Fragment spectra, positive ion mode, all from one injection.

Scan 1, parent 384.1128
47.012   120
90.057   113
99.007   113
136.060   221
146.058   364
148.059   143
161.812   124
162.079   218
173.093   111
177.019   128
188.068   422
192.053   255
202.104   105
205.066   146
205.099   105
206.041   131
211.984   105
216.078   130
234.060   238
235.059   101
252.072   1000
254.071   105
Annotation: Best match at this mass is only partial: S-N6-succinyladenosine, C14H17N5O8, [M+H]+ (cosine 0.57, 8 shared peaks). Retention time: 2.4 min.

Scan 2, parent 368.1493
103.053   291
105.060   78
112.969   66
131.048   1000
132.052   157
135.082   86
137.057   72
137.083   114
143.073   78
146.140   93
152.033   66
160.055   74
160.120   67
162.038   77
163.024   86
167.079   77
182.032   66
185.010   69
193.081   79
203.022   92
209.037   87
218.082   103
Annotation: Low-mass fragments fit 146.140 C5H16N5+. Retention time: 5.0 min.

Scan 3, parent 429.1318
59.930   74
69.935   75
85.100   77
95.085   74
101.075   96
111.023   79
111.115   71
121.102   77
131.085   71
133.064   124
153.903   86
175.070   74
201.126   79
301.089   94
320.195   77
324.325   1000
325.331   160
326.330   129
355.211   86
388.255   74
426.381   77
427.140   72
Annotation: Low-mass fragments fit 131.085 C10H11+, 121.102 C9H13+, 95.085 C7H11+. Retention time: 7.4 min.

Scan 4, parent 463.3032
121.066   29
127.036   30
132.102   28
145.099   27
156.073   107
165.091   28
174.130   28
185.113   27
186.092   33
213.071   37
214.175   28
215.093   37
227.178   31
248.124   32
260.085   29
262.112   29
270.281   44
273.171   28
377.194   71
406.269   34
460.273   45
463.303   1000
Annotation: Tentative composition C25H44NaO6+. This ion alone may not settle the call. Retention time: 7.5 min.

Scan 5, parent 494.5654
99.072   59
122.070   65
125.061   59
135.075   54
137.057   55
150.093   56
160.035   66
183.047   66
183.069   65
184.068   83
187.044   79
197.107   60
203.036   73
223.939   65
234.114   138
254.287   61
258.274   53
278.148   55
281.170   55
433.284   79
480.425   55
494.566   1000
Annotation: Tentative composition C34H72N+. A better scan would help confirm this. Retention time: 8.8 min.

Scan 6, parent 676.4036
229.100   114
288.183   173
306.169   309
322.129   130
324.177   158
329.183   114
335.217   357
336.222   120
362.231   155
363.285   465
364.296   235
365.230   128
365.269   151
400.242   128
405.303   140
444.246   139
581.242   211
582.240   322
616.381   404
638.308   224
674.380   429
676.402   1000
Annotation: Mass differences fit C2H4O2 to 616.381. Retention time: 8.9 min.

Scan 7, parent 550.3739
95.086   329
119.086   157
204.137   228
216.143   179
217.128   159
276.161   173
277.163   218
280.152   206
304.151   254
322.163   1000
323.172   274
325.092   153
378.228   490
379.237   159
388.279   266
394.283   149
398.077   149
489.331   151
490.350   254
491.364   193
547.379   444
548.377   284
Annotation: Low-mass fragments fit 119.086 C9H11+, 95.086 C7H11+. Retention time: 9.3 min.

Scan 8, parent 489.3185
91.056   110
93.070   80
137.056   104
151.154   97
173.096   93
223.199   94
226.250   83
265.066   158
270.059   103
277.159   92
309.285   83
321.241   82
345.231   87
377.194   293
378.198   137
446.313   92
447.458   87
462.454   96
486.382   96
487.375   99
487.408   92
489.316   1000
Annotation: Mass differences fit HNCO to 446.313. Low-mass fragments fit 93.070 C7H9+. Retention time: 9.5 min.

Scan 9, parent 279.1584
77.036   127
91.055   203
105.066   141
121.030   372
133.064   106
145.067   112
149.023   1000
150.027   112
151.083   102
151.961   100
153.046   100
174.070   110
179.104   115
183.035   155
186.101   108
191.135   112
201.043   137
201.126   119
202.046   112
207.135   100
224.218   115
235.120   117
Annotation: Tentative composition C16H23O4+. Much of the strong signal is not assigned to this ion. Retention time: 10.0 min.

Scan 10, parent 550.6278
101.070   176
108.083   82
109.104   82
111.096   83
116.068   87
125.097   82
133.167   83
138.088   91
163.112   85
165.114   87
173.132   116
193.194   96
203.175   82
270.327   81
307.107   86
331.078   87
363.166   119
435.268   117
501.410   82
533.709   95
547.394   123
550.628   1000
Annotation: Tentative composition C38H80N+. A better scan would help confirm this. Retention time: 11.1 min.

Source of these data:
Study organism: Homo sapiens
Acquired on: maXis
Study design: Co-cultures of cystic fibrosis sputum samples with fermented food samples were grown in the WinCF system. Designs include fermented foods alone, sputum alone, sputum with food, and fermented foods at varying pH.
Run details: food sample: FF10; material: fermented food
Dataset: CF Sputum vs. Food
Tags: sputum
